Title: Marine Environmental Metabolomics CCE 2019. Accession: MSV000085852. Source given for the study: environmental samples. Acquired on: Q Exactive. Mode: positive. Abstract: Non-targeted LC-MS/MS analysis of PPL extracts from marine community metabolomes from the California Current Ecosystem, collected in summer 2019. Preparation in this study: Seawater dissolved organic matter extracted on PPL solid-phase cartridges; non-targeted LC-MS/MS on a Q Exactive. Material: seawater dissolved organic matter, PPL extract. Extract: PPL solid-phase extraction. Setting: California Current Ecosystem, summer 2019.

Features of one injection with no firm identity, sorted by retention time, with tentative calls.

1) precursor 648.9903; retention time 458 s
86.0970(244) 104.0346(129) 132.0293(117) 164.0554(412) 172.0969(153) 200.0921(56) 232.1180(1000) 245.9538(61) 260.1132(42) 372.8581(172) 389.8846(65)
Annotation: Low-mass fragments fit 104.0346 C3H6NO3+, 86.0970 C5H12N+. Possible markers: 86.0970 (leucine or isoleucine immonium).

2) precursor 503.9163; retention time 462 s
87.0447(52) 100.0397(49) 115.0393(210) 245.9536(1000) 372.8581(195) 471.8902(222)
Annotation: Low-mass fragments fit 115.0393 C5H7O3+, 87.0447 C4H7O2+.

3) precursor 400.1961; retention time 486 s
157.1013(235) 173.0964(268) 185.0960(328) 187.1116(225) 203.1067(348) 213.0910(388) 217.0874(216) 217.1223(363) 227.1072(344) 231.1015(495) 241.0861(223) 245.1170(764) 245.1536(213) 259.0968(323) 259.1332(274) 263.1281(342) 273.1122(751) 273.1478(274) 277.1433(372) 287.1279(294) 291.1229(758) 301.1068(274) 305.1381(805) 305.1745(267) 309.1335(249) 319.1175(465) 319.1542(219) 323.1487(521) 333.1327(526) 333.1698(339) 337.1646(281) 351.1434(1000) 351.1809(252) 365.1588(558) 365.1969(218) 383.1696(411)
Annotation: Likely formula C19H26O8 ([M+NH4]+, ion C19H30NO8+). Confidence 0.98.
Annotated peaks: 337.1646 = C18H25O6+ (CH5NO2 lost); 323.1487 = C17H23O6+ (C2H7NO2 lost); 319.1542 = C18H23O5+ (CH7NO3 lost); 319.1175 = C17H19O6+ (C2H11NO2 lost); 309.1335 = C16H21O6+ (C3H9NO2 lost); 305.1745 = C18H25O4+ (CH5NO4 lost); 305.1381 = C17H21O5+ (C2H9NO3 lost); 291.1229 = C16H19O5+; 287.1279 = C17H19O4+; 277.1433 = C16H21O4+; 273.1122 = C16H17O4+; 263.1281 = C15H19O4+; 259.1332 = C16H19O3+; 245.1536 = C16H21O2+; 217.1223 = C14H17O2+; 217.0874 = C13H13O3+; 213.0910 = C14H13O2+; 203.1067 = C13H15O2+; 187.1116 = C13H15O+; 185.0960 = C13H13O+; 173.0964 = C12H13O+; 157.1013 = C12H13+

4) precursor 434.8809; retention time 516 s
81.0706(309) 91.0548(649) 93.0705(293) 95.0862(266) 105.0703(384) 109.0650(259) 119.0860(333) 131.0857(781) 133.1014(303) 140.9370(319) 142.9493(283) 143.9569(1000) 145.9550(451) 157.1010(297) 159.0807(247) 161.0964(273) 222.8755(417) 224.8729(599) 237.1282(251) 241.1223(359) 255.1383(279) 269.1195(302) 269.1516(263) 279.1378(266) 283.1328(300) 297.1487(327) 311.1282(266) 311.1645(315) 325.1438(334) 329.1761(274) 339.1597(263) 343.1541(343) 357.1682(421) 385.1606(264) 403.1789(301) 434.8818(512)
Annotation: Low-mass fragments fit 133.1014 C10H13+, 131.0857 C10H11+, 119.0860 C9H11+, 109.0650 C7H9O+, 105.0703 C8H9+, 95.0862 C7H11+, 93.0705 C7H9+, 91.0548 C7H7+, 81.0706 C6H9+. Possible markers: 91.0548 (benzyl or tropylium).

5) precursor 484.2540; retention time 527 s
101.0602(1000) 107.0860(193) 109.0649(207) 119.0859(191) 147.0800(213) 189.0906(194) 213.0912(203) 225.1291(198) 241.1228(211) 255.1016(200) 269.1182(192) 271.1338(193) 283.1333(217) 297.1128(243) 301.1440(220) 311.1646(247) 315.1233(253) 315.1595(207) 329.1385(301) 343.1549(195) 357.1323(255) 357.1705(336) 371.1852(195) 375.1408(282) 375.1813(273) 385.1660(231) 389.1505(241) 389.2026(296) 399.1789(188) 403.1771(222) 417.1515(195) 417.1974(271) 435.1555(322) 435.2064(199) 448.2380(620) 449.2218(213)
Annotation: Ion formula C24H38NO9+; adduct and structure open. A better scan would help confirm this.

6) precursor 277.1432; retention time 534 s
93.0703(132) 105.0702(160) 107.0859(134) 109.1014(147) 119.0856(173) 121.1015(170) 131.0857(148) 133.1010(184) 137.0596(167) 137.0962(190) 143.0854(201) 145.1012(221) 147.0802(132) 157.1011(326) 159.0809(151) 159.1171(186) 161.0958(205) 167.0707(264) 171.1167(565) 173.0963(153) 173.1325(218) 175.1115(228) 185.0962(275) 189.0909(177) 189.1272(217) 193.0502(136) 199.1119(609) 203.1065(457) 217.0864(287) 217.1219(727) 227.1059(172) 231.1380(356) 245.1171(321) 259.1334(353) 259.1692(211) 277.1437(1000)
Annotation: Ion formula C16H21O4+; adduct and structure open. Confidence 1.00.
Annotated peaks: 277.1437 = C16H21O4+ precursor; 259.1334 = C16H19O3+ (H2O lost); 245.1171 = C15H17O3+ (CH4O lost); 231.1380 = C15H19O2+ (CH2O2 lost); 217.0864 = C13H13O3+ (C3H8O lost); 203.1065 = C13H15O2+ (C3H6O2 lost); 199.1119 = C14H15O+ (C2H6O3 lost); 193.0502 = C10H9O4+ (C6H12 lost); 189.1272 = C13H17O+ (C3H4O3 lost); 189.0909 = C12H13O2+ (C4H8O2 lost); 185.0962 = C13H13O+ (C3H8O3 lost); 175.1115 = C12H15O+; 173.1325 = C13H17+; 173.0963 = C12H13O+; 171.1167 = C13H15+; 167.0707 = C9H11O3+; 161.0958 = C11H13O+; 159.1171 = C12H15+; 159.0809 = C11H11O+; 157.1011 = C12H13+; 147.0802 = C10H11O+; 145.1012 = C11H13+; 143.0854 = C11H11+; 137.0962 = C9H13O+; 137.0596 = C8H9O2+; 133.1010 = C10H13+; 131.0857 = C10H11+; 121.1015 = C9H13+; 119.0856 = C9H11+; 109.1014 = C8H13+; 107.0859 = C8H11+; 105.0702 = C8H9+; 93.0703 = C7H9+

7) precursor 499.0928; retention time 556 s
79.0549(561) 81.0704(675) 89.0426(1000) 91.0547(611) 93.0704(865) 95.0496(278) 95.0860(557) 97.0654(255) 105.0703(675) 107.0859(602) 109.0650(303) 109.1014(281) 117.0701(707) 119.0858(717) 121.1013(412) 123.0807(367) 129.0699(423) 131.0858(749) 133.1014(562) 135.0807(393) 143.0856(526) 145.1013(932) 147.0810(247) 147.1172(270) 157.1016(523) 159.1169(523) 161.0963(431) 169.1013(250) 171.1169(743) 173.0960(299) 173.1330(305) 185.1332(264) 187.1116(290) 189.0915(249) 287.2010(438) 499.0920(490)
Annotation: Low-mass fragments fit 173.1330 C13H17+, 171.1169 C13H15+, 169.1013 C13H13+, 159.1169 C12H15+, 157.1016 C12H13+, 147.1172 C11H15+, 145.1013 C11H13+, 143.0856 C11H11+, 135.0807 C9H11O+, 133.1014 C10H13+, 131.0858 C10H11+, 129.0699 C10H9+, 123.0807 C8H11O+, 121.1013 C9H13+, 119.0858 C9H11+, 117.0701 C9H9+, 109.1014 C8H13+, 109.0650 C7H9O+, 107.0859 C8H11+, 105.0703 C8H9+, 97.0654 C6H9O+, 95.0860 C7H11+, 95.0496 C6H7O+, 93.0704 C7H9+, 91.0547 C7H7+, 81.0704 C6H9+, 79.0549 C6H7+. Possible markers: 91.0547 (benzyl or tropylium).

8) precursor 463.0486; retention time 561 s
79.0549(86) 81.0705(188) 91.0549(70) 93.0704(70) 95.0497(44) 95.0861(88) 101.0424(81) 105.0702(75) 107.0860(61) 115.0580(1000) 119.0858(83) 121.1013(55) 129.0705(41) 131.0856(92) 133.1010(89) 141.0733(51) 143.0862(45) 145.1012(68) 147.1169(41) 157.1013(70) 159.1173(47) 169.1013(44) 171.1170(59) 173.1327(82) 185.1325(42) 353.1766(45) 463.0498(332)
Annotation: Low-mass fragments fit 171.1170 C13H15+, 157.1013 C12H13+, 145.1012 C11H13+, 133.1010 C10H13+, 131.0856 C10H11+, 121.1013 C9H13+, 119.0858 C9H11+, 107.0860 C8H11+, 105.0702 C8H9+, 95.0861 C7H11+, 93.0704 C7H9+, 91.0549 C7H7+, 81.0705 C6H9+, 79.0549 C6H7+. Tentative formulas, best first: C24H15O8S+, score 0.54.

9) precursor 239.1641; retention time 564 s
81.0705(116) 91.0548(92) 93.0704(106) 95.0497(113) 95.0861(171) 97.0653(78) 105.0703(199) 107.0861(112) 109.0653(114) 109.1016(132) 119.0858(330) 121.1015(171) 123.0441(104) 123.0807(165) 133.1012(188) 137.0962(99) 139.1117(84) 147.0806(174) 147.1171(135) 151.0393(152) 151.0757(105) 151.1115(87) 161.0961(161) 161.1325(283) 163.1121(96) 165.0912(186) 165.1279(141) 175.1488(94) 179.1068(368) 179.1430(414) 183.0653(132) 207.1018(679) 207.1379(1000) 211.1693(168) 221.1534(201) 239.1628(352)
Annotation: Likely formula C14H22O3 ([M+H]+, ion C14H23O3+). Confidence 0.83.
Annotated peaks: 239.1628 = C14H23O3+ precursor; 221.1534 = C14H21O2+ (H2O lost); 211.1693 = C13H23O2+ (CO lost); 207.1379 = C13H19O2+ (CH4O lost); 179.1430 = C12H19O+ (C2H4O2 lost); 179.1068 = C11H15O2+ (C3H8O lost); 175.1488 = C13H19+ (CH2O2 + H2O lost); 165.1279 = C11H17O+ (C3H6O2 lost); 165.0912 = C10H13O2+ (C4H10O lost); 163.1121 = C11H15O+ (C3H8O2 lost); 161.1325 = C12H17+ (C2H6O3 lost); 161.0961 = C11H13O+ (C3H10O2 lost); 151.1115 = C10H15O+ (C4H8O2 lost); 151.0757 = C9H11O2+ (C5H12O lost); 147.1171 = C11H15+ (C3H8O3 lost); 139.1117 = C9H15O+; 137.0962 = C9H13O+; 133.1012 = C10H13+; 123.0807 = C8H11O+; 123.0441 = C7H7O2+; 121.1015 = C9H13+; 119.0858 = C9H11+; 109.1016 = C8H13+; 109.0653 = C7H9O+; 107.0861 = C8H11+; 105.0703 = C8H9+; 97.0653 = C6H9O+; 95.0861 = C7H11+; 95.0497 = C6H7O+; 93.0704 = C7H9+; 91.0548 = C7H7+; 81.0705 = C6H9+

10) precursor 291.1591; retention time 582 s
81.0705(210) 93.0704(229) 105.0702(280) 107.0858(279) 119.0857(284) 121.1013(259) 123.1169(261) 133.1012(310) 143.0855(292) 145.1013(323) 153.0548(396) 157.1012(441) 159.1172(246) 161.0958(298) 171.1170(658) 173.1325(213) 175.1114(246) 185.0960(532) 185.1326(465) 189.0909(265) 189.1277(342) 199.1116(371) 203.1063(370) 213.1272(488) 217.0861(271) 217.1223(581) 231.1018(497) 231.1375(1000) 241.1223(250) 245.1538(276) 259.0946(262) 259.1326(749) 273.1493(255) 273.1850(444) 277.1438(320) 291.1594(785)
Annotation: Ion formula C17H23O4+; adduct and structure open. Confidence 1.00.
Annotated peaks: 291.1594 = C17H23O4+ precursor; 277.1438 = C16H21O4+ (CH2 lost); 273.1493 = C17H21O3+ (H2O lost); 245.1538 = C16H21O2+ (CH2O2 lost); 241.1223 = C16H17O2+ (CH6O2 lost); 231.1018 = C14H15O3+ (C3H8O lost); 217.1223 = C14H17O2+ (C3H6O2 lost); 217.0861 = C13H13O3+ (C4H10O lost); 213.1272 = C15H17O+ (C2H6O3 lost); 199.1116 = C14H15O+ (C3H8O3 lost); 189.1277 = C13H17O+; 189.0909 = C12H13O2+; 185.1326 = C14H17+; 185.0960 = C13H13O+; 175.1114 = C12H15O+; 173.1325 = C13H17+; 171.1170 = C13H15+; 161.0958 = C11H13O+; 159.1172 = C12H15+; 157.1012 = C12H13+; 153.0548 = C8H9O3+; 145.1013 = C11H13+; 143.0855 = C11H11+; 133.1012 = C10H13+; 123.1169 = C9H15+; 121.1013 = C9H13+; 119.0857 = C9H11+; 107.0858 = C8H11+; 105.0702 = C8H9+; 93.0704 = C7H9+; 81.0705 = C6H9+

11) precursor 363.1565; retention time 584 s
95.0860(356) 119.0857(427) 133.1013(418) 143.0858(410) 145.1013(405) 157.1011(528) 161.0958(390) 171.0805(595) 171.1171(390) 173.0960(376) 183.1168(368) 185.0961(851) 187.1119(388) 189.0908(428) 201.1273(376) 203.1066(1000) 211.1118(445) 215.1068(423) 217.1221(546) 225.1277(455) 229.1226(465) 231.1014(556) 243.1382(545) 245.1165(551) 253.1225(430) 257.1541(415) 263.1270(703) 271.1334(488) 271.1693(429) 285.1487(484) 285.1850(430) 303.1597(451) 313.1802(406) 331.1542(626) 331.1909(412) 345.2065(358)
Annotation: Likely calcium adduct ion: CaC14H29NO7+. Confidence 0.62.

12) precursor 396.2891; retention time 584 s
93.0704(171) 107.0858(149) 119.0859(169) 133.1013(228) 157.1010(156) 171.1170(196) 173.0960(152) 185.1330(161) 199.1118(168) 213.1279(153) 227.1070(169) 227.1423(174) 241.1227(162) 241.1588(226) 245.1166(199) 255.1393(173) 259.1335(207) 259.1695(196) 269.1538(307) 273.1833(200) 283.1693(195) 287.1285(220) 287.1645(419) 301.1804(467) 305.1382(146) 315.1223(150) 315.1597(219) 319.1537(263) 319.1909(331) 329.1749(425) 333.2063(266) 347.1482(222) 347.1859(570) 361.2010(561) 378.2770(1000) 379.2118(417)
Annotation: Ion formula C26H38NO2+; adduct and structure open. A better scan would help confirm this.

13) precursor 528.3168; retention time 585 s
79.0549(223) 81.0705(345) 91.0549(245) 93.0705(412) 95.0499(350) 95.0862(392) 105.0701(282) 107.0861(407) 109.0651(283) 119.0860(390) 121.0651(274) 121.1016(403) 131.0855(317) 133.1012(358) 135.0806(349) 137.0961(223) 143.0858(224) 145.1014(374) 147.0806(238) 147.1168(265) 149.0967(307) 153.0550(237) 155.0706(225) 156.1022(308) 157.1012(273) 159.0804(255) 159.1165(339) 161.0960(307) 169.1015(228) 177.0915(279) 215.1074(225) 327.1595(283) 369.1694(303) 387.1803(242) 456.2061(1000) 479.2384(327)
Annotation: Best ion formula, uncertain: C27H46NO9+. A better scan would help confirm this. Confidence 0.80.
Annotated peaks: 215.1074 = C14H15O2+; 177.0915 = C11H13O2+; 169.1015 = C13H13+; 161.0960 = C11H13O+; 159.1165 = C12H15+; 159.0804 = C11H11O+; 157.1012 = C12H13+; 156.1022 = C8H14NO2+; 155.0706 = C8H11O3+; 153.0550 = C8H9O3+; 149.0967 = C10H13O+; 147.1168 = C11H15+; 147.0806 = C10H11O+; 145.1014 = C11H13+; 143.0858 = C11H11+; 137.0961 = C9H13O+; 135.0806 = C9H11O+; 133.1012 = C10H13+; 131.0855 = C10H11+; 121.1016 = C9H13+; 121.0651 = C8H9O+; 119.0860 = C9H11+; 109.0651 = C7H9O+; 107.0861 = C8H11+; 105.0701 = C8H9+; 95.0862 = C7H11+; 95.0499 = C6H7O+; 93.0705 = C7H9+; 91.0549 = C7H7+; 81.0705 = C6H9+; 79.0549 = C6H7+

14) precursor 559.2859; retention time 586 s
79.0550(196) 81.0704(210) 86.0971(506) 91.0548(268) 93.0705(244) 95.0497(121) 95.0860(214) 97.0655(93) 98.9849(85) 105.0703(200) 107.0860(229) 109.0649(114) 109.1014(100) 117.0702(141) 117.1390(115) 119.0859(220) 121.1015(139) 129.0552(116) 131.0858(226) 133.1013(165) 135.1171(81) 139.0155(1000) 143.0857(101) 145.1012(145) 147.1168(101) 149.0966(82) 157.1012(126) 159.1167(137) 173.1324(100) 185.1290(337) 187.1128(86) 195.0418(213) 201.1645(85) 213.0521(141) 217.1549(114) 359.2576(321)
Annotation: Low-mass fragments fit 173.1324 C13H17+, 159.1167 C12H15+, 157.1012 C12H13+, 149.0966 C10H13O+, 147.1168 C11H15+, 145.1012 C11H13+, 143.0857 C11H11+, 135.1171 C10H15+, 133.1013 C10H13+, 131.0858 C10H11+, 129.0552 C6H9O3+, 121.1015 C9H13+, 119.0859 C9H11+, 117.1390 C6H17N2+, 117.0702 C9H9+, 109.1014 C8H13+, 109.0649 C7H9O+, 107.0860 C8H11+, 105.0703 C8H9+, 97.0655 C6H9O+, 95.0860 C7H11+, 95.0497 C6H7O+, 93.0705 C7H9+, 91.0548 C7H7+, 86.0971 C5H12N+, 81.0704 C6H9+, 79.0550 C6H7+. Possible markers: 91.0548 (benzyl or tropylium), 86.0971 (leucine or isoleucine immonium).

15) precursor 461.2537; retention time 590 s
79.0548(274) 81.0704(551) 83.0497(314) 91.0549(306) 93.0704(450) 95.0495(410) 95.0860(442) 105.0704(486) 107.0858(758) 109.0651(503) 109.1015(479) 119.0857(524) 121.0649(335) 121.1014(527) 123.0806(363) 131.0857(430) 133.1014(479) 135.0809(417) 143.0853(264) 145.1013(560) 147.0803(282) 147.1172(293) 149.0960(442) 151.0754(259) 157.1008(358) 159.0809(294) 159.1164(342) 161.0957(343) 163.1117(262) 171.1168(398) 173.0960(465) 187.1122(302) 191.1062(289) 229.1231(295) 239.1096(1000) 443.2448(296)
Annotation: Ion formula C26H37O7+; adduct and structure open. Confidence 1.00.
Annotated peaks: 443.2448 = C26H35O6+ (H2O lost); 229.1231 = C15H17O2+; 187.1122 = C13H15O+; 173.0960 = C12H13O+; 171.1168 = C13H15+; 163.1117 = C11H15O+; 161.0957 = C11H13O+; 159.1164 = C12H15+; 159.0809 = C11H11O+; 157.1008 = C12H13+; 151.0754 = C9H11O2+; 149.0960 = C10H13O+; 147.1172 = C11H15+; 147.0803 = C10H11O+; 145.1013 = C11H13+; 143.0853 = C11H11+; 135.0809 = C9H11O+; 133.1014 = C10H13+; 131.0857 = C10H11+; 123.0806 = C8H11O+; 121.1014 = C9H13+; 121.0649 = C8H9O+; 119.0857 = C9H11+; 109.1015 = C8H13+; 109.0651 = C7H9O+; 107.0858 = C8H11+; 105.0704 = C8H9+; 95.0860 = C7H11+; 95.0495 = C6H7O+; 93.0704 = C7H9+; 91.0549 = C7H7+; 83.0497 = C5H7O+; 81.0704 = C6H9+; 79.0548 = C6H7+

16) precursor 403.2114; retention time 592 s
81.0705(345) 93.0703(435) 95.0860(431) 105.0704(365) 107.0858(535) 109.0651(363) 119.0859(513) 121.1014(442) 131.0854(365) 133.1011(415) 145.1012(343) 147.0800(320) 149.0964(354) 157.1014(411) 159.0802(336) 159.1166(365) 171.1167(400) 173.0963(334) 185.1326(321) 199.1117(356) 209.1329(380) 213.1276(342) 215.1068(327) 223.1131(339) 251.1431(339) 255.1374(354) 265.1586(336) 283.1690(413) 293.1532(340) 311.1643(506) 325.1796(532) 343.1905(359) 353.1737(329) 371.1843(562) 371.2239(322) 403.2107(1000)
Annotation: Ion formula C23H31O6+; adduct and structure open. Confidence 1.00.
Annotated peaks: 403.2107 = C23H31O6+ precursor; 343.1905 = C21H27O4+ (C2H4O2 lost); 325.1796 = C21H25O3+ (C2H6O3 lost); 311.1643 = C20H23O3+ (C3H8O3 lost); 283.1690 = C19H23O2+; 265.1586 = C19H21O+; 251.1431 = C18H19O+; 223.1131 = C16H15O+; 215.1068 = C14H15O2+; 213.1276 = C15H17O+; 209.1329 = C16H17+; 199.1117 = C14H15O+; 185.1326 = C14H17+; 173.0963 = C12H13O+; 171.1167 = C13H15+; 159.1166 = C12H15+; 159.0802 = C11H11O+; 157.1014 = C12H13+; 149.0964 = C10H13O+; 147.0800 = C10H11O+; 145.1012 = C11H13+; 133.1011 = C10H13+; 131.0854 = C10H11+; 121.1014 = C9H13+; 119.0859 = C9H11+; 109.0651 = C7H9O+; 107.0858 = C8H11+; 105.0704 = C8H9+; 95.0860 = C7H11+; 93.0703 = C7H9+; 81.0705 = C6H9+
